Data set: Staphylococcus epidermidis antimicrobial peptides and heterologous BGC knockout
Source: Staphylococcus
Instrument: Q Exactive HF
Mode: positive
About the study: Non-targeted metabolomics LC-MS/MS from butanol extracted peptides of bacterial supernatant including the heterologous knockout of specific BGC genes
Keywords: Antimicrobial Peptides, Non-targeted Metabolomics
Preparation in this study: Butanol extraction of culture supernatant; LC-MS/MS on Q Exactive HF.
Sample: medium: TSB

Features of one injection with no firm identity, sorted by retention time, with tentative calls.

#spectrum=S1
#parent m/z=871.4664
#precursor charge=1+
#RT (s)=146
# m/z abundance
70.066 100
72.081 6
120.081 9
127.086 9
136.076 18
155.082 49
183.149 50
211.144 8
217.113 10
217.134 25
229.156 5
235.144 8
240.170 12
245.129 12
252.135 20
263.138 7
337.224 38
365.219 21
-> Low-mass fragments fit 155.082 C7H11N2O2+, 136.076 C8H10NO+, 127.086 C6H11N2O+, 72.081 C4H10N+, 70.066 C4H8N+. Often a marker: 136.076 (tyrosine immonium), 70.066 (proline immonium); isomers are possible.

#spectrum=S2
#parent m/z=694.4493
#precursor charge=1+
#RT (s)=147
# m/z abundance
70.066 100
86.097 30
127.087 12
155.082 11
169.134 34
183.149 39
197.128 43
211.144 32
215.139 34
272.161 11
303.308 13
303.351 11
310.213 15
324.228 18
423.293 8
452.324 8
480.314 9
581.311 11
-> Low-mass fragments fit 169.134 C9H17N2O+, 155.082 C7H11N2O2+, 127.087 C6H11N2O+, 86.097 C5H12N+, 70.066 C4H8N+. Often a marker: 86.097 (leucine or isoleucine immonium), 70.066 (proline immonium); isomers are possible.

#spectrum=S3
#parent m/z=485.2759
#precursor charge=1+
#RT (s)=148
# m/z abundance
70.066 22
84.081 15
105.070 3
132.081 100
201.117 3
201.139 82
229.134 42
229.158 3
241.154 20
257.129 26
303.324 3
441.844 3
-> Likely formula C26H36N4O5 ([M+H]+, ion C26H37N4O5+). Likely class: Carboxylic acids and derivatives.
Peak assignments: 70.066 C4H8N+ | 84.081 C5H10N+ | 132.081 C9H10N+ | 201.139 C13H17N2+ | 229.134 C14H17N2O+ | 257.129 C15H17N2O2+

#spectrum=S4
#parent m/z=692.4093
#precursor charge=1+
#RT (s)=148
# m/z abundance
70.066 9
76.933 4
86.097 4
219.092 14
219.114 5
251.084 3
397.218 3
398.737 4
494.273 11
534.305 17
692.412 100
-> Low-mass fragments fit 86.097 C5H12N+, 70.066 C4H8N+. Often a marker: 86.097 (leucine or isoleucine immonium), 70.066 (proline immonium); isomers are possible. Formula candidates: C34H59N3NaO10+, score 0.45.

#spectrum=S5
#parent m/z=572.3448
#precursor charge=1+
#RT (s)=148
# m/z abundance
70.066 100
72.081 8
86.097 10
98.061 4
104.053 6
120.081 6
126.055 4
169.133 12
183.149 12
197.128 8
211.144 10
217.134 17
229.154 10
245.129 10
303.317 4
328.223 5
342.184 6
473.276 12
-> [M+H]+ of C30H45N5O6; a weak lead is CC(C)CC(NC(=O)C(Cc1ccccc1)NC(=O)C1CCCN1C(=O)C1CCCN1C(=O)C(N)C(C)C)C(=O)O or something close to it. Likely class: Polypeptides.
Peak assignments: 70.066 C4H8N+ | 72.081 C4H10N+ | 86.097 C5H12N+ | 98.061 C5H8NO+ | 120.081 C8H10N+ | 169.133 C9H17N2O+ | 183.149 C10H19N2O+ | 197.128 C10H17N2O2+ | 211.144 C11H19N2O2+ | 217.134 C13H17N2O+ | 245.129 C14H17N2O2+ | 328.223 C16H30N3O4+ | 473.276 C25H37N4O5+ loss of C5H9NO
Possible structures for C30H45N5O6 [M+H]+ (probability): CC(C)CC(NC(=O)C(Cc1ccccc1)NC(=O)C1CCCN1C(=O)C1CCCN1C(=O)C(N)C(C)C)C(=O)O (0.56) | something else (0.44)

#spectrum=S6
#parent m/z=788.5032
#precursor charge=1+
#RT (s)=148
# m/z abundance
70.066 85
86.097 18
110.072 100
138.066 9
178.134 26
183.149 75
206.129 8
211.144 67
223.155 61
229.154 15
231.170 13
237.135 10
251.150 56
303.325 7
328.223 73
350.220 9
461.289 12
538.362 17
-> Low-mass fragments fit 138.066 C6H8N3O+, 110.072 C5H8N3+, 86.097 C5H12N+, 70.066 C4H8N+. Often a marker: 110.072 (histidine immonium), 86.097 (leucine or isoleucine immonium), 70.066 (proline immonium); isomers are possible.

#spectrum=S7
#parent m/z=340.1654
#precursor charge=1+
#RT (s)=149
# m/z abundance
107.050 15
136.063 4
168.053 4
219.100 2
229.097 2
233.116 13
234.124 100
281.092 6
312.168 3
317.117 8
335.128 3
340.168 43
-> Likely formula C19H21N3O3 ([M+H]+, ion C19H22N3O3+).
Peak assignments: 107.050 C7H7O+ | 233.116 C12H15N3O2+• | 234.124 C12H16N3O2+ | 281.092 C16H13N2O3+ loss of C3H9N | 340.168 C19H22N3O3+ precursor

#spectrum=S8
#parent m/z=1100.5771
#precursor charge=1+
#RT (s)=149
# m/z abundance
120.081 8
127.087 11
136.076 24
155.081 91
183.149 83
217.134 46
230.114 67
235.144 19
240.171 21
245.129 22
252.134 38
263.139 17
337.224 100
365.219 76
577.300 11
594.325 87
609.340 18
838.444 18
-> [M+H]+ of C55H77N11O13; a weak lead is CCC(C)C(NC(=O)C1CCCN1C(=O)CNC(=O)C1CCCN1C(=O)C(Cc1ccccc1)NC(=O)C1CCCN1C(=O)C(Cc1ccc(O)cc1)NC(=O)C(N)C(C)C)C(=O)N1CCCC1C(=O)NC(CC(N)=O)C(=O)O or something close to it. Likely class: Carboxylic acids and derivatives.
Peak assignments: 120.081 C8H10N+ | 127.087 C6H11N2O+ | 136.076 C8H10NO+ | 155.081 C7H11N2O2+ | 183.149 C10H19N2O+ | 217.134 C13H17N2O+ | 230.114 C9H16N3O4+ | 235.144 C13H19N2O2+ | 240.171 C12H22N3O2+ | 245.129 C14H17N2O2+ | 252.134 C12H18N3O3+ | 263.139 C12H17N5O2+•
Possible structures for C55H77N11O13 [M+H]+ (probability): CCC(C)C(NC(=O)C1CCCN1C(=O)CNC(=O)C1CCCN1C(=O)C(Cc1ccccc1)NC(=O)C1CCCN1C(=O)C(Cc1ccc(O)cc1)NC(=O)C(N)C(C)C)C(=O)N1CCCC1C(=O)NC(CC(N)=O)C(=O)O (0.20) | something else (0.80)
